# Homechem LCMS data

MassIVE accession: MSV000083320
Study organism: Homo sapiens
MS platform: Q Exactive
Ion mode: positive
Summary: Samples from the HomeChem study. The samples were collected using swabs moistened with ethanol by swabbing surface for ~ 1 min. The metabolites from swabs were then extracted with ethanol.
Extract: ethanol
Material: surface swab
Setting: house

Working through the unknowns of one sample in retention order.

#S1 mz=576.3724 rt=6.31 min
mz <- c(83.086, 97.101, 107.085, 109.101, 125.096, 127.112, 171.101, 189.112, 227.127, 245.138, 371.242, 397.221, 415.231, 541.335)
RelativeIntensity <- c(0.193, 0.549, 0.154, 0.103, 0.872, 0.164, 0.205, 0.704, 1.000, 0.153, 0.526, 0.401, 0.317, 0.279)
ann <- c("C6H11+", "C7H13+", "C8H11+", "C8H13+", NA, "C8H15O+", "C9H15O3+", "C9H17O4+", "C12H19O4+", "C12H21O5+", "C20H35O6+", NA, "C21H35O8+", "C29H49O9+")
Assignment: Ion formula probably C29H54NO10+.

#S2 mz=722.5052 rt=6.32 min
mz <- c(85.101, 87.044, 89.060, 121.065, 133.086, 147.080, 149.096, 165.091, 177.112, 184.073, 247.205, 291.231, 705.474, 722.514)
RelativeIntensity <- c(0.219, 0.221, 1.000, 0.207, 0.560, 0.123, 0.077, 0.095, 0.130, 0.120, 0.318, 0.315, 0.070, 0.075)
ann <- c("C6H13+", "C4H7O2+", "C4H9O2+", "C8H9O+", "C6H13O3+", "C10H11O+", "C10H13O+", "C10H13O2+", "C8H17O4+", "C9H12O4+•", "C17H27O+", "C19H31O2+", NA, NA)
Assignment: [M+NH4]+ of C37H68O12; a weak lead is CCCCCCCCCc1ccc(OCCOCCOCCOCCOCCOCCOCCOCCOCCOCCOCCO)cc1 or something close to it. Likely class: Phenol ethers.
Possible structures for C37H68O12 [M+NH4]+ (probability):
- CCCCCCCCCc1ccc(OCCOCCOCCOCCOCCOCCOCCOCCOCCOCCOCCO)cc1: 0.34
- CCCCCCC(C)(C)c1ccc(OCCOCCOCCOCCOCCOCCOCCOCCOCCOCCOCCO)cc1: 0.09
- CCC(C)CCC(CC)c1ccc(OCCOCCOCCOCCOCCOCCOCCOCCOCCOCCOCCO)cc1: 0.04
- other: 0.53

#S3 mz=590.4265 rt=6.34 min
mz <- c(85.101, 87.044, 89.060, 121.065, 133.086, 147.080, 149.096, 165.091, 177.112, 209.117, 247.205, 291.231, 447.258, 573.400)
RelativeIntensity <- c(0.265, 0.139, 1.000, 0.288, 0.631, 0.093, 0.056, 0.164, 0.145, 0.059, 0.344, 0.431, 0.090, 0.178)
ann <- c("C6H13+", "C4H7O2+", NA, "C8H9O+", NA, "C10H11O+", "C10H13O+", "C10H13O2+", NA, "C12H17O3+", "C17H27O+", "C19H31O2+", "C22H39O9+", "C31H57O9+")
Assignment: [M+NH4]+ of C31H56O9; a weak lead is CCCCCCCCCc1ccc(OCCOCCOCCOCCOCCOCCOCCOCCO)cc1 or something close to it. Likely class: Phenol ethers.
Possible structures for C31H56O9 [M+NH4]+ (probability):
- CCCCCCCCCc1ccc(OCCOCCOCCOCCOCCOCCOCCOCCO)cc1: 0.30
- CCCCCCC(C)(C)c1ccc(OCCOCCOCCOCCOCCOCCOCCOCCO)cc1: 0.20
- other: 0.50

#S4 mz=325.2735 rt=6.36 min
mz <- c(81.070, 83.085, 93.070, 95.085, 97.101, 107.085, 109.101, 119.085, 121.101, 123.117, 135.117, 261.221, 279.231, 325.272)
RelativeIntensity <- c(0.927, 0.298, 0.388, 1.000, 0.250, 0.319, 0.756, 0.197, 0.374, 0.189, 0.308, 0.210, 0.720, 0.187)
ann <- c("C6H9+", "C6H11+", "C7H9+", "C7H11+", "C7H13+", "C8H11+", "C8H13+", "C9H11+", "C9H13+", "C9H15+", "C10H15+", "C18H29O+", "C18H31O2+", "C20H37O3+ precursor")
Assignment: C20H37O3+; most likely C20H36O3 as [M+H]+. No structure assigned.

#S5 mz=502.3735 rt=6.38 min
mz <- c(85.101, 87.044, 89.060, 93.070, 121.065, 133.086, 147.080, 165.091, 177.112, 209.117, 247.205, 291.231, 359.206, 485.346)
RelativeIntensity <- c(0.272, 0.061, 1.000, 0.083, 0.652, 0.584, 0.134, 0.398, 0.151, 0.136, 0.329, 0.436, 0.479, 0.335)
ann <- c("C6H13+", "C4H7O2+", NA, "C7H9+", "C8H9O+", NA, "C10H11O+", "C10H13O2+", NA, "C12H17O3+", "C17H27O+", NA, "C18H31O7+", "C27H49O7+")
Assignment: [M+NH4]+ of C27H48O7; a weak lead is CCCCCCCCCc1ccc(OCCOCCOCCOCCOCCOCCO)cc1 or something close to it. Likely class: Benzene and substituted derivatives.
Possible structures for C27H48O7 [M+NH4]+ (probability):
- CCCCCCC(C)(C)c1ccc(OCCOCCOCCOCCOCCOCCO)cc1: 0.21
- CCCCCCCCCc1ccc(OCCOCCOCCOCCOCCOCCO)cc1: 0.14
- other: 0.65

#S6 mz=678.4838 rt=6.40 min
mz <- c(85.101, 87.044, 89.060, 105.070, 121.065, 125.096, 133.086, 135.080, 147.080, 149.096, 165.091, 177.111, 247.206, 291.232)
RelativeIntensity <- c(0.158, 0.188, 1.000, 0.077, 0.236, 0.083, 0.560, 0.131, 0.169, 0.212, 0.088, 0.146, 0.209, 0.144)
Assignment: Low-mass fragments fit 165.091 C10H13O2+, 149.096 C10H13O+, 135.080 C9H11O+, 133.086 C6H13O3+, 121.065 C8H9O+, 105.070 C8H9+, 89.060 C4H9O2+, 87.044 C4H7O2+, 85.101 C6H13+. Commonly read as 133.086 (polyethylene glycol unit), 89.060 (polyethylene glycol unit), though other structures fit.

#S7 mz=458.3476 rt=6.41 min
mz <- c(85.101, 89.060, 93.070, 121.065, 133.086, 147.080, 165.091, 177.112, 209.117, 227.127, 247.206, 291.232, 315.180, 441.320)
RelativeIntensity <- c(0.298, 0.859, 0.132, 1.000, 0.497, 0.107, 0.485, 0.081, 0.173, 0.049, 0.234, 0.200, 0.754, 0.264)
ann <- c("C6H13+", NA, "C7H9+", "C8H9O+", NA, "C10H11O+", "C10H13O2+", NA, "C12H17O3+", "C12H19O4+", "C17H27O+", NA, "C16H27O6+", "C25H45O6+")
Assignment: [M+NH4]+ of C25H44O6; a weak lead is CCCCCCCCCc1ccc(OCCOCCOCCOCCOCCO)cc1 or something close to it.
Possible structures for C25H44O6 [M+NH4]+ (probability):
- CCCCCCC(C)(C)c1ccc(OCCOCCOCCOCCOCCO)cc1: 0.28
- CCCCCCCCCc1ccc(OCCOCCOCCOCCOCCO)cc1: 0.14
- other: 0.58

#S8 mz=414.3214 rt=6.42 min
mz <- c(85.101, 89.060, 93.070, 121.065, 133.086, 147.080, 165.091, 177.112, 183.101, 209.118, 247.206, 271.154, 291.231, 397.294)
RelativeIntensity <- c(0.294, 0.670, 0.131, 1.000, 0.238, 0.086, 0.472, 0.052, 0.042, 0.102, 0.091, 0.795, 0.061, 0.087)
ann <- c("C6H13+", NA, "C7H9+", "C8H9O+", NA, "C10H11O+", "C10H13O2+", NA, "C10H15O3+", "C12H17O3+", NA, "C14H23O5+", NA, "C23H41O5+")
Assignment: C23H44NO5+; most likely C23H40O5 as [M+NH4]+. No structure assigned.
Possible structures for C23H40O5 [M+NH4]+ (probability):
- CCCCCCC(C)(C)c1ccc(OCCOCCOCCOCCO)cc1: 0.30
- other: 0.70

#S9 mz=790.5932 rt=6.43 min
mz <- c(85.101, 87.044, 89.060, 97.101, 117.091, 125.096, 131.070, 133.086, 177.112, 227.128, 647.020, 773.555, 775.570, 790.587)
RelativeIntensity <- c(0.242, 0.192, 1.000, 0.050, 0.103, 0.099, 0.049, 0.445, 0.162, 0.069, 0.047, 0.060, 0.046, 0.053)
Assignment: Low-mass fragments fit 133.086 C6H13O3+, 117.091 C6H13O2+, 97.101 C7H13+, 89.060 C4H9O2+, 87.044 C4H7O2+, 85.101 C6H13+. Commonly read as 133.086 (polyethylene glycol unit), 89.060 (polyethylene glycol unit), though other structures fit.

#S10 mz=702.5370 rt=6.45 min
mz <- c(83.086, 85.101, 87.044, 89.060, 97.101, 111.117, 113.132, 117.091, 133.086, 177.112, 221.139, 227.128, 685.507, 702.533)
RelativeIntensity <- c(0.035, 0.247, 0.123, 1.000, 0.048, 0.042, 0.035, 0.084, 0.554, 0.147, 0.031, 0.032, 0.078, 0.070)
ann <- c(NA, "C6H13+", "C4H7O2+", "C4H9O2+", "C7H13+", "C8H15+", NA, "C6H13O2+", "C6H13O3+", "C8H17O4+", NA, NA, "C35H73O12+", "C35H76NO12+ precursor")
Assignment: C35H76NO12+; most likely C35H72O12 as [M+NH4]+. No structure assigned. Likely class: Organooxygen compounds.
Possible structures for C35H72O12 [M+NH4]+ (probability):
- CCCCCCCCCCCCCOCCOCCOCCOCCOCCOCCOCCOCCOCCOCCOCCO: 0.47
- CC(C)CCCCCCCCCCOCCOCCOCCOCCOCCOCCOCCOCCOCCOCCOCCO: 0.04
- other: 0.49

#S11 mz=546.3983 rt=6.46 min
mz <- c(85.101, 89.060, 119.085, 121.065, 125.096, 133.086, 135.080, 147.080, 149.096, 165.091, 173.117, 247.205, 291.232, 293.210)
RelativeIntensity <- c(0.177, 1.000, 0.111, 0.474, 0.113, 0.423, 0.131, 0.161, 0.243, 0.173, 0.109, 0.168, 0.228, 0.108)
ann <- c("C6H13+", NA, "C9H11+", "C8H9O+", NA, NA, "C9H11O+", "C10H11O+", "C10H13O+", "C10H13O2+", "C9H17O3+", "C17H27O+", "C19H31O2+", "C18H29O3+")
Assignment: [M+NH4]+ of C29H52O8; a weak lead is CCCCCCCCCc1ccc(OCCOCCOCCOCCOCCOCCOCCO)cc1 or something close to it.
Possible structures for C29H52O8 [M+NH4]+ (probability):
- CCCCCCCCCc1ccc(OCCOCCOCCOCCOCCOCCOCCO)cc1: 0.23
- CCCCCCC(C)(C)c1ccc(OCCOCCOCCOCCOCCOCCOCCO)cc1: 0.11
- CCCCCCCCCc1ccccc1OCCOCCOCCOCCOCCOCCOCCO: 0.05
- CCC(C)CCC(CC)c1ccc(OCCOCCOCCOCCOCCOCCOCCO)cc1: 0.04
- other: 0.57

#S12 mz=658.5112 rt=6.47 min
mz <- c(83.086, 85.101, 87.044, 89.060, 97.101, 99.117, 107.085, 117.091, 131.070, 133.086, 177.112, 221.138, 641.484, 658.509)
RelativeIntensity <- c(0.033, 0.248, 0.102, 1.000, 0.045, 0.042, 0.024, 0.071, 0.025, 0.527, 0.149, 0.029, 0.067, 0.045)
ann <- c(NA, "C6H13+", "C4H7O2+", "C4H9O2+", "C7H13+", "C7H15+", NA, "C6H13O2+", NA, "C6H13O3+", "C8H17O4+", NA, "C33H69O11+", "C33H72NO11+ precursor")
Assignment: [M+NH4]+ of C33H68O11; a weak lead is C13-Alcohol-10-ethoxylate, CCCCCCCCCCCCCOCCOCCOCCOCCOCCOCCOCCOCCOCCOCCO or something close to it. Likely class: Organooxygen compounds.
Possible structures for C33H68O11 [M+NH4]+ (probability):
- C13-Alcohol-10-ethoxylate, CCCCCCCCCCCCCOCCOCCOCCOCCOCCOCCOCCOCCOCCOCCO: 0.41
- CC(C)CCCCCCCCCCOCCOCCOCCOCCOCCOCCOCCOCCOCCOCCO: 0.05
- other: 0.54

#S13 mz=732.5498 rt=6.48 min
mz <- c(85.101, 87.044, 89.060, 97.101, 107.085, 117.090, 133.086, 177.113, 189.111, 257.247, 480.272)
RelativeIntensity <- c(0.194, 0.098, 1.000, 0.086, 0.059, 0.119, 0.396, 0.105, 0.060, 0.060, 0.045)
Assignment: Low-mass fragments fit 133.086 C6H13O3+, 117.090 C6H13O2+, 107.085 C8H11+, 97.101 C7H13+, 89.060 C4H9O2+, 87.044 C4H7O2+, 85.101 C6H13+. Commonly read as 133.086 (polyethylene glycol unit), 89.060 (polyethylene glycol unit), though other structures fit.

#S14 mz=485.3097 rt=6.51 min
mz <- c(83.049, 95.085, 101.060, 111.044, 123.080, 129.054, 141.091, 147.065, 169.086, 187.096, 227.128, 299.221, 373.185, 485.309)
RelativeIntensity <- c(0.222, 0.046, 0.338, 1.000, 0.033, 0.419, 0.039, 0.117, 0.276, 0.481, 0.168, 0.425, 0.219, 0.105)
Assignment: Formula candidates: C26H45O8+ (100% of fragment height). Under C26H45O8+: assigned ions: 373.185 C18H29O8+, 299.221 C17H31O4+, 227.128 C12H19O4+, 187.096 C9H15O4+, 169.086 C9H13O3+, 147.065 C6H11O4+, 129.054 C6H9O3+, 111.044 C6H7O2+, 101.060 C5H9O2+, 95.085 C7H11+, 83.049 C5H7O+.

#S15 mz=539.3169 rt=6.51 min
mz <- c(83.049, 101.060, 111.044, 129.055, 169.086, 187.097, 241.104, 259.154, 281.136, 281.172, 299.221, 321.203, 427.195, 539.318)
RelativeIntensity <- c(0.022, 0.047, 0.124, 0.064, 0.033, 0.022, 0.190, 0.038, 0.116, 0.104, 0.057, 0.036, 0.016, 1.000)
ann <- c("C5H7O+", "C5H9O2+", "C6H7O2+", "C6H9O3+", "C9H13O3+", "C9H15O4+", "C10H18NaO5+", "C13H23O5+", "C13H22NaO5+", "C14H26NaO4+", "C17H31O4+", "C17H30NaO4+", NA, "C27H48NaO9+ precursor")
Assignment: C27H48NaO9+; most likely C27H48O9 as [M+Na]+. No structure assigned. Another ion of the same compound would help confirm this.
